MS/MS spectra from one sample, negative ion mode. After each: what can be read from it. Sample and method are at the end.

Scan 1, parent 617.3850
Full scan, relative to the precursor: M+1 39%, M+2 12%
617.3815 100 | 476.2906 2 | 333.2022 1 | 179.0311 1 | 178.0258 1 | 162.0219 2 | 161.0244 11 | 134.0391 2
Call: [M-H]- of C39H54O6; a weak lead is 3beta-O-cis-caffeoylbetulinic acid, C=C(C)C1CCC2(C(=O)O)CCC3(C)C(CCC4C5(C)CCC(OC(=O)C=Cc6ccc(O)c(O)c6)C(C)(C)C5CCC43C)C12 or something close to it. Observed at 2.6 min. Collision energy 20.
Structure candidates for C39H54O6 [M-H]-, most likely first: 3beta-O-cis-caffeoylbetulinic acid, C=C(C)C1CCC2(C(=O)O)CCC3(C)C(CCC4C5(C)CCC(OC(=O)C=Cc6ccc(O)c(O)c6)C(C)(C)C5CCC43C)C12: 10% | 3-O-Caffeoyloleanolic acid, CC1(C)CCC2(C(=O)O)CCC3(C)C(=CCC4C5(C)CCC(OC(=O)C=Cc6ccc(O)c(O)c6)C(C)(C)C5CCC43C)C2C1: 6% | C=C(C)C1CCC2(C)CCC3(C)C(CCC4(O)C5(C)CCC(OC(=O)C=Cc6ccc(O)c(O)c6)C(C)(C)C5CC(=O)C34C)C12: 4% | not listed: 80%
Peak assignments: 161.0244 C9H5O3- | 617.3815 precursor

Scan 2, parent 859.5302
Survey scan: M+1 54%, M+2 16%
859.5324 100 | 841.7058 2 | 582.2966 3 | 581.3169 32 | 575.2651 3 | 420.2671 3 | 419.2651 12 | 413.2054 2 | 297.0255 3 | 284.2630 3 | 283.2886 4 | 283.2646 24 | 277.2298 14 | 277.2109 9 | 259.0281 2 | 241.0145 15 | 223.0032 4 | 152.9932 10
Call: Ion formula C45H80O13P-; adduct and structure open. Observed at 3.9 min. Collision energy 20.
Peak assignments: 283.2646 C18H35O2- | 297.0255 C12H9O9- | 419.2651 C21H39O8- | 859.5324 precursor

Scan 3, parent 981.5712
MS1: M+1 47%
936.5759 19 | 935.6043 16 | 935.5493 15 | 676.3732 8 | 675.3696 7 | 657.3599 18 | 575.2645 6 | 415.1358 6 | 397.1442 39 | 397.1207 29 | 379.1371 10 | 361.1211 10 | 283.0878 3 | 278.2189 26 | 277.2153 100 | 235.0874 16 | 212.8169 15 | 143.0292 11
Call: Likely the lipid PI 42:7 (C51H85O13P, [M+HCOO]-). Observed at 3.5 min. Collision energy 20.
Peak assignments: 277.2153 C18H29O2- | 575.2645 C27H44O11P-

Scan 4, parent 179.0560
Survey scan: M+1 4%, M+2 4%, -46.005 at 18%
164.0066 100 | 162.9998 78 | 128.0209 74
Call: Best ion formula, uncertain: C6H11O6-. Much of the strong signal is not assigned to this ion. Observed at 0.3 min. Collision energy 20.

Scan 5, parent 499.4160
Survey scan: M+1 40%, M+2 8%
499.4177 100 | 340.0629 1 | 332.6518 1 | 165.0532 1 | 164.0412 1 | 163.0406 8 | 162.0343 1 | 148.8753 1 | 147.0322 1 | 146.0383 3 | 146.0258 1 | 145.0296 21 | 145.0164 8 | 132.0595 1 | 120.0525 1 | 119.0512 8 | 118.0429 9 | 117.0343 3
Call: Likely tetracosyl 3-(4-hydroxyphenyl)prop-2-enoate, CCCCCCCCCCCCCCCCCCCCCCCCOC(=O)C=Cc1ccc(O)cc1 or a close isomer (C33H56O3, [M-H]-). Observed at 5.4 min. Collision energy 20.
Structure candidates for C33H56O3 [M-H]-, most likely first: tetracosyl 3-(4-hydroxyphenyl)prop-2-enoate, CCCCCCCCCCCCCCCCCCCCCCCCOC(=O)C=Cc1ccc(O)cc1: 74% | not listed: 26%
Peak assignments: 117.0343 C8H5O- | 119.0512 C8H7O- | 145.0296 C9H5O2- | 163.0406 C9H7O3- | 499.4177 precursor

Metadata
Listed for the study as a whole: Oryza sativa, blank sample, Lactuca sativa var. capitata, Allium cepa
Acquired on: Waters Xevo G2 Q-Tof
This injection: organism: Fragaria x ananassa; tissue: fruit
Study: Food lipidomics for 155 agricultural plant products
